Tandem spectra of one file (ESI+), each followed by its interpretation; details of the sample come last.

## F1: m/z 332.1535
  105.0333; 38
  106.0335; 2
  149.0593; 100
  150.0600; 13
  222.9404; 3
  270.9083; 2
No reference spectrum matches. Candidate ion formulas, none certain: C15H26NO5S+, score 0.48. Elutes at 3.1 min.

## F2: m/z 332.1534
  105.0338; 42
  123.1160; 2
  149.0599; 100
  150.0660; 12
[M+NH4]+ of C18H18O5; best candidate, uncertain: Diethylene glycol dibenzoate, O=C(OCCOCCOC(=O)c1ccccc1)c1ccccc1. Elutes at 3.6 min.
Peaks: 105.0338 C7H5O+ | 149.0599 C9H9O2+
Possible structures for C18H18O5 [M+NH4]+ (probability): Diethylene glycol dibenzoate, O=C(OCCOCCOC(=O)c1ccccc1)c1ccccc1 (0.55) | other (0.45)

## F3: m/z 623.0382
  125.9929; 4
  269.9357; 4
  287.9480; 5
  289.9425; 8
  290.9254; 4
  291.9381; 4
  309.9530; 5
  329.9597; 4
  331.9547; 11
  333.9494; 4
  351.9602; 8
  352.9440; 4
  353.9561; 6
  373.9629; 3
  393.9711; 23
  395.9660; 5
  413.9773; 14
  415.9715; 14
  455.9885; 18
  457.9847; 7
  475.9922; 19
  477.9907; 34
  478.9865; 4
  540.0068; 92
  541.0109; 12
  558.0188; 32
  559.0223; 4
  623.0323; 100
Likely inorganic or metal-containing ion. This scan alone may not settle the call. Elutes at 3.7 min.

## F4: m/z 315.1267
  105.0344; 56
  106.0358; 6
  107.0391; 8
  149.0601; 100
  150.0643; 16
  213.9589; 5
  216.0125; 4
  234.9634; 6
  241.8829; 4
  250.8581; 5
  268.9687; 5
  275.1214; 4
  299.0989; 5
[M+H]+ of C18H18O5; best candidate, uncertain: Diethylene glycol dibenzoate, O=C(OCCOCCOC(=O)c1ccccc1)c1ccccc1. This scan alone may not settle the call. Elutes at 3.9 min.
Peaks: 105.0344 C7H5O+ | 149.0601 C9H9O2+
Possible structures for C18H18O5 [M+H]+ (probability): Diethylene glycol dibenzoate, O=C(OCCOCCOC(=O)c1ccccc1)c1ccccc1 (0.70) | other (0.30)

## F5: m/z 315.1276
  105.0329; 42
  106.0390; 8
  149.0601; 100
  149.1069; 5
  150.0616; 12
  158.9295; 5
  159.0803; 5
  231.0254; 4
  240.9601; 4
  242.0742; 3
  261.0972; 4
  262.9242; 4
[M+H]+ of C18H18O5; probably Diethylene glycol dibenzoate, O=C(OCCOCCOC(=O)c1ccccc1)c1ccccc1 or a near isomer. Elutes at 4.4 min.
Peaks: 105.0329 C7H5O+ | 149.0601 C9H9O2+ | 159.0803 C11H11O+
Possible structures for C18H18O5 [M+H]+ (probability): Diethylene glycol dibenzoate, O=C(OCCOCCOC(=O)c1ccccc1)c1ccccc1 (0.47) | other (0.53)

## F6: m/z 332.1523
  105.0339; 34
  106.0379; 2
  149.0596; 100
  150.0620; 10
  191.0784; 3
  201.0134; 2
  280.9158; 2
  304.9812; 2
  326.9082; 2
[M+NH4]+ of C18H18O5; best candidate, uncertain: Diethylene glycol dibenzoate, O=C(OCCOCCOC(=O)c1ccccc1)c1ccccc1. Elutes at 5.3 min.
Peaks: 105.0339 C7H5O+ | 149.0596 C9H9O2+
Possible structures for C18H18O5 [M+NH4]+ (probability): Diethylene glycol dibenzoate, O=C(OCCOCCOC(=O)c1ccccc1)c1ccccc1 (0.55) | other (0.45)

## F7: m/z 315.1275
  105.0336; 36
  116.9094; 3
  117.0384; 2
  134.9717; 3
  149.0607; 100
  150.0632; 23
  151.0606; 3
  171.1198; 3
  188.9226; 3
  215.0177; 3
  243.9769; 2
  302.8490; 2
[M+H]+ of C18H18O5; probably Diethylene glycol dibenzoate, O=C(OCCOCCOC(=O)c1ccccc1)c1ccccc1 or a near isomer. Elutes at 5.5 min.
Peaks: 105.0336 C7H5O+ | 149.0607 C9H9O2+
Possible structures for C18H18O5 [M+H]+ (probability): Diethylene glycol dibenzoate, O=C(OCCOCCOC(=O)c1ccccc1)c1ccccc1 (0.47) | other (0.53)

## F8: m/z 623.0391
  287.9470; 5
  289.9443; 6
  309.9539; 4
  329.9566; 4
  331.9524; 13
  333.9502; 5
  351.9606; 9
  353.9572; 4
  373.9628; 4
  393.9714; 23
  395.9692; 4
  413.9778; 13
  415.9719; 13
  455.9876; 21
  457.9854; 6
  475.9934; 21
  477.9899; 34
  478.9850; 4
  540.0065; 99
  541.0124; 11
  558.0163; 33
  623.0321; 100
Likely inorganic or metal-containing ion. This scan alone may not settle the call. Elutes at 5.8 min.

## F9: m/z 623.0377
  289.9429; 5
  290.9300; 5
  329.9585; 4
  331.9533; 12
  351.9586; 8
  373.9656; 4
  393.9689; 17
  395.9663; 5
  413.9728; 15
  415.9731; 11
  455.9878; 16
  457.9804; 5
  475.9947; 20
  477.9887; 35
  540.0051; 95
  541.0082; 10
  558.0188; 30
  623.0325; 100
Likely inorganic or metal-containing ion. This scan alone may not settle the call. Elutes at 6.3 min.

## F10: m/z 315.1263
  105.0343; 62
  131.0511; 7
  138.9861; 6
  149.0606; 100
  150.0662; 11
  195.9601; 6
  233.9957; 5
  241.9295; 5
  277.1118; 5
[M+H]+ of C18H18O5; probably Diethylene glycol dibenzoate, O=C(OCCOCCOC(=O)c1ccccc1)c1ccccc1 or a near isomer. Elutes at 6.6 min.
Peaks: 105.0343 C7H5O+ | 131.0511 C9H7O+ | 149.0606 C9H9O2+
Possible structures for C18H18O5 [M+H]+ (probability): Diethylene glycol dibenzoate, O=C(OCCOCCOC(=O)c1ccccc1)c1ccccc1 (0.47) | other (0.53)

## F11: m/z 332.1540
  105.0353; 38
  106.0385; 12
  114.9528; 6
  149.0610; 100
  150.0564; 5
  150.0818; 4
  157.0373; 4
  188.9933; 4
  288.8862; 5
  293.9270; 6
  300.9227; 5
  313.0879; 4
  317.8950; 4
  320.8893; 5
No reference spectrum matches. Formula: undetermined. Elutes at 6.8 min.

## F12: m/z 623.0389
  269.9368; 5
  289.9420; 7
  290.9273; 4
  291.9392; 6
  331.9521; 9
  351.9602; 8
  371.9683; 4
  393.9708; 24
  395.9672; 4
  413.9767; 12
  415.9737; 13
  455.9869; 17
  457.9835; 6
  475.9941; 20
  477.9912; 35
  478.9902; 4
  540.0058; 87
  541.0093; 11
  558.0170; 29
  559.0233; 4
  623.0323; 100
Likely inorganic or metal-containing ion. This scan alone may not settle the call. Elutes at 7.4 min.

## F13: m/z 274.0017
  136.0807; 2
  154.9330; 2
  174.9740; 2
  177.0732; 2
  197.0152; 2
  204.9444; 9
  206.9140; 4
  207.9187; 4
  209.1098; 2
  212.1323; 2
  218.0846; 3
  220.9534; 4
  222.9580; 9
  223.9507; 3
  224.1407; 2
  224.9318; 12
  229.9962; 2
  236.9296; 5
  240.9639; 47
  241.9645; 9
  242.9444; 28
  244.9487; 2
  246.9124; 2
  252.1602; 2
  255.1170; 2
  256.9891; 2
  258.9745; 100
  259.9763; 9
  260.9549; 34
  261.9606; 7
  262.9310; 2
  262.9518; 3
Likely inorganic or metal-containing ion. Elutes at 7.7 min.

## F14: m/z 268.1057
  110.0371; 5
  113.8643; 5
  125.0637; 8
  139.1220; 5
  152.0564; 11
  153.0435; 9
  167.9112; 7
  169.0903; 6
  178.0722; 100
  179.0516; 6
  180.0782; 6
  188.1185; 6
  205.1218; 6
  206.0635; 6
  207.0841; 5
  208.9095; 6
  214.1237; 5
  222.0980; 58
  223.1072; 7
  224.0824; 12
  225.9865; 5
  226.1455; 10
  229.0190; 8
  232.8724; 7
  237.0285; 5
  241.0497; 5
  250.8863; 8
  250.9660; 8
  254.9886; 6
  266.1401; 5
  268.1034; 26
Likely formula C10H13N5O4 ([M+H]+, ion C10H14N5O4+). Elutes at 7.8 min.
Peaks: 152.0564 C5H6N5O+ | 178.0722 C7H8N5O+ loss of C3H6O3 | 222.0980 C9H12N5O2+ loss of CH2O2 | 268.1034 precursor
Possible structures for C10H13N5O4 [M+H]+ (probability): Formycin-A, Nc1ncnc2c(C3OC(CO)C(O)C3O)n[nH]c12 (0.06) | COCn1cnc2c(=O)[nH]c(NC(=O)C(C)O)nc21 (in silico) (0.05) | other (0.89)

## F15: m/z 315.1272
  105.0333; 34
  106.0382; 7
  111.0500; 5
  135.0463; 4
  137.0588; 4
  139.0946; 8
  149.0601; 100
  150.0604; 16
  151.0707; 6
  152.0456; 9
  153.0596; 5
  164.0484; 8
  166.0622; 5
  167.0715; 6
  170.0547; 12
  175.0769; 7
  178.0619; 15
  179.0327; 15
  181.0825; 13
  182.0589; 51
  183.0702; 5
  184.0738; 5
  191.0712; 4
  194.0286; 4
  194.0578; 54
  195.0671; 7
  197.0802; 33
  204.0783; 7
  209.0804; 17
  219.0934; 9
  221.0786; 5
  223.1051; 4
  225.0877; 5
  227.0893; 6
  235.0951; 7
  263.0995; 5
[M+H]+ of C18H18O5, probably Diethylene glycol dibenzoate, O=C(OCCOCCOC(=O)c1ccccc1)c1ccccc1. Elutes at 8.3 min.
Peaks: 105.0333 C7H5O+ benzoyl | 137.0588 C8H9O2+ (piece *COC(=O)c1ccccc1) | 149.0601 C9H9O2+ (piece *CCOC(=O)c1ccccc1) | 167.0715 C9H11O3+ (piece *OCCOC(=O)c1ccccc1) | 175.0769 C11H11O2+ | 179.0327 C9H7O4+ | 191.0712 C11H11O3+ | 195.0671 C10H11O4+ | 197.0802 C10H13O4+ | 209.0804 C11H13O4+ (piece *OCCOCCOC(=O)c1ccccc1) | 221.0786 C12H13O4+ loss of C6H6O | 227.0893 C11H15O5+ loss of C7H4 | 235.0951 C13H15O4+ loss of C5H4O
Possible structures for C18H18O5 [M+H]+ (probability): Diethylene glycol dibenzoate, O=C(OCCOCCOC(=O)c1ccccc1)c1ccccc1 (0.82) | other (0.18)

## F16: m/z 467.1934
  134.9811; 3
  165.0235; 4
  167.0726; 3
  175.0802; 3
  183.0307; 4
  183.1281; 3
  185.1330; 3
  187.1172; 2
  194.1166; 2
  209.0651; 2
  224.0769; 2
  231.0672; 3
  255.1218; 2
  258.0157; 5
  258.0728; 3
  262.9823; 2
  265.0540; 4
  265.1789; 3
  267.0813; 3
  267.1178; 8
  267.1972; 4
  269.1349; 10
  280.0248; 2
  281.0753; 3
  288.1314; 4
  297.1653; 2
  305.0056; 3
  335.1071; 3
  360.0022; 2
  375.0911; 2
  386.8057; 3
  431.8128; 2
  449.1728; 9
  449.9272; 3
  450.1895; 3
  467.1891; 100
Tentatively dihydrophaseic acid 4-O-glucoside, CC(C=CC1(O)C2(C)COC1(C)CC(OC1OC(CO)C(O)C(O)C1O)C2)=CC(=O)O or a related isomer (C21H32O10, [M+Na]+). Another ion of the same compound would help confirm this. Elutes at 8.4 min.
Peaks: 183.0307 C8H7O5+ | 185.1330 C14H17+ | 209.0651 C7H13O7+ | 231.0672 C13H11O4+ | 267.0813 C11H16NaO6+ | 267.1178 C12H20NaO5+ | 267.1972 C16H27O3+ | 269.1349 C12H22NaO5+ | 297.1653 C14H26NaO5+ | 335.1071 C15H20NaO7+ | 467.1891 precursor

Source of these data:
Organism listed for the study: Colostethus panamansis
Mass spectrometer: maXis
Study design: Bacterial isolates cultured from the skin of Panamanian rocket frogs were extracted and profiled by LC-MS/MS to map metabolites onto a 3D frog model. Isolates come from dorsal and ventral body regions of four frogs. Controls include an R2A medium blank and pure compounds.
Extract: ethyl acetate
Setting: dorsal skin
Medium: R2A broth
Study: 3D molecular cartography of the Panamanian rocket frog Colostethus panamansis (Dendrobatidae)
